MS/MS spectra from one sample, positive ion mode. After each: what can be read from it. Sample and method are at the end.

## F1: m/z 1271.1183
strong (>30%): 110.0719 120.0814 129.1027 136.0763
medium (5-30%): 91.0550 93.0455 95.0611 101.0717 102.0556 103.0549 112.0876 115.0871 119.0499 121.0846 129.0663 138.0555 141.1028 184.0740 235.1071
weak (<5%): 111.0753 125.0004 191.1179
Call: By mass alone: 141.1028 C7H13N2O+, 138.0555 C7H8NO2+, 136.0763 C8H10NO+, 129.1027 C6H13N2O+, 129.0663 C5H9N2O2+, 120.0814 C8H10N+, 115.0871 C5H11N2O+, 112.0876 C5H10N3+, 110.0719 C5H8N3+, 103.0549 C8H7+, 102.0556 C4H8NO2+, 101.0717 C4H9N2O+, 95.0611 C5H7N2+, 93.0455 C5H5N2+, 91.0550 C7H7+. It comes off at 154 s.

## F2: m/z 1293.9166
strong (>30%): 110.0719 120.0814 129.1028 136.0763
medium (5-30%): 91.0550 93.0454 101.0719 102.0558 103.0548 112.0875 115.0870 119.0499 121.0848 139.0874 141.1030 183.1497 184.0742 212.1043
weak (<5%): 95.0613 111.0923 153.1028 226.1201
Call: By mass alone: 141.1030 C7H13N2O+, 139.0874 C7H11N2O+, 136.0763 C8H10NO+, 129.1028 C6H13N2O+, 120.0814 C8H10N+, 115.0870 C5H11N2O+, 112.0875 C5H10N3+, 110.0719 C5H8N3+, 103.0548 C8H7+, 102.0558 C4H8NO2+, 101.0719 C4H9N2O+, 93.0454 C5H5N2+, 91.0550 C7H7+. It comes off at 362 s.

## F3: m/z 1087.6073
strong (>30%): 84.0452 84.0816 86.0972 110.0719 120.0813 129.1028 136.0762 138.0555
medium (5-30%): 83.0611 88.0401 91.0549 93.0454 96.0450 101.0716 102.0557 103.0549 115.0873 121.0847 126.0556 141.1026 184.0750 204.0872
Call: By mass alone: 138.0555 C7H8NO2+, 136.0762 C8H10NO+, 129.1028 C6H13N2O+, 126.0556 C6H8NO2+, 120.0813 C8H10N+, 115.0873 C5H11N2O+, 110.0719 C5H8N3+, 103.0549 C8H7+, 102.0557 C4H8NO2+, 101.0716 C4H9N2O+, 96.0450 C5H6NO+, 93.0454 C5H5N2+, 91.0549 C7H7+, 88.0401 C3H6NO2+, 86.0972 C5H12N+, 84.0816 C5H10N+, 84.0452 C4H6NO+, 83.0611 C4H7N2+. It comes off at 152 s.

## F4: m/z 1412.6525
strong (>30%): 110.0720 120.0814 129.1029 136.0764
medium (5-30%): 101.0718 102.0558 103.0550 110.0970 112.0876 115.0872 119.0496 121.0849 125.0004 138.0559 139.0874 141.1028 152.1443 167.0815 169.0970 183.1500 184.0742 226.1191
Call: By mass alone: 152.1443 C10H18N+, 141.1028 C7H13N2O+, 139.0874 C7H11N2O+, 138.0559 C7H8NO2+, 136.0764 C8H10NO+, 129.1029 C6H13N2O+, 120.0814 C8H10N+, 115.0872 C5H11N2O+, 112.0876 C5H10N3+, 110.0970 C7H12N+, 110.0720 C5H8N3+, 103.0550 C8H7+, 102.0558 C4H8NO2+, 101.0718 C4H9N2O+. It comes off at 156 s.

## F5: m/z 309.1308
strong (>30%): 309.1315 [precursor]
medium (5-30%): 59.0502 [C3H7O+]
weak (<5%): 59.0527 95.0866 [C7H11+] 117.0916 [C6H13O2+] 193.1189 239.8047 262.8217
Call: [M+Na]+ of C14H22O6; best candidate, uncertain: C=C(C)C(=O)OCCOCCOCCOC(=O)C(=C)C. Another ion of the same compound would help confirm this. Estimated probability 0.69. It comes off at 211 s.

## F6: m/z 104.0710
strong (>30%): 58.0661 [C3H8N+ (CH2O2 lost)]
medium (5-30%): 60.0816 [C3H10N+ (CO2 lost)] 60.9585 86.0608 [C4H8NO+ (H2O lost)] 87.0448 [C4H7O2+ (NH3 lost)] 104.0713 [precursor]
weak (<5%): 61.0404
Call: Ion C4H10NO2+, likely [M+H]+ of C4H9NO2; structure open. Estimated probability 0.72. It comes off at 154 s.

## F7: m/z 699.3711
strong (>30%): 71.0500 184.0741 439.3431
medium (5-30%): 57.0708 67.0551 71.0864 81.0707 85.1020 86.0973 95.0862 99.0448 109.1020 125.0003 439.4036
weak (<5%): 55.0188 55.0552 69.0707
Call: By mass alone: 109.1020 C8H13+, 99.0448 C5H7O2+, 95.0862 C7H11+, 86.0973 C5H12N+, 85.1020 C6H13+, 81.0707 C6H9+, 71.0864 C5H11+, 71.0500 C4H7O+, 67.0551 C5H7+. It comes off at 196 s.

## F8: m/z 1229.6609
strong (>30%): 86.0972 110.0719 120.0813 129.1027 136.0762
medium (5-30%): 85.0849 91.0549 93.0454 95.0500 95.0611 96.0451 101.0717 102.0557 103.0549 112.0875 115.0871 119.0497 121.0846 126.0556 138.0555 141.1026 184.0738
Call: By mass alone: 138.0555 C7H8NO2+, 136.0762 C8H10NO+, 129.1027 C6H13N2O+, 126.0556 C6H8NO2+, 120.0813 C8H10N+, 115.0871 C5H11N2O+, 112.0875 C5H10N3+, 110.0719 C5H8N3+, 103.0549 C8H7+, 102.0557 C4H8NO2+, 101.0717 C4H9N2O+, 96.0451 C5H6NO+, 95.0611 C5H7N2+, 95.0500 C6H7O+, 93.0454 C5H5N2+, 91.0549 C7H7+, 86.0972 C5H12N+. It comes off at 152 s.

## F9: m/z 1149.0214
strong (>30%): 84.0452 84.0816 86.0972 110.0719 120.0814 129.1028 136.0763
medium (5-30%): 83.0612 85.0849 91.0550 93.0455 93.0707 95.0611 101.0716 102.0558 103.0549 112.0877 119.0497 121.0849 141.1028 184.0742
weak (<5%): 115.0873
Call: By mass alone: 141.1028 C7H13N2O+, 136.0763 C8H10NO+, 129.1028 C6H13N2O+, 120.0814 C8H10N+, 112.0877 C5H10N3+, 110.0719 C5H8N3+, 103.0549 C8H7+, 102.0558 C4H8NO2+, 101.0716 C4H9N2O+, 95.0611 C5H7N2+, 93.0707 C7H9+, 93.0455 C5H5N2+, 91.0550 C7H7+, 86.0972 C5H12N+, 84.0816 C5H10N+, 84.0452 C4H6NO+, 83.0612 C4H7N2+. It comes off at 362 s.

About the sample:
Mass spectrometer: Q Exactive Plus
Sample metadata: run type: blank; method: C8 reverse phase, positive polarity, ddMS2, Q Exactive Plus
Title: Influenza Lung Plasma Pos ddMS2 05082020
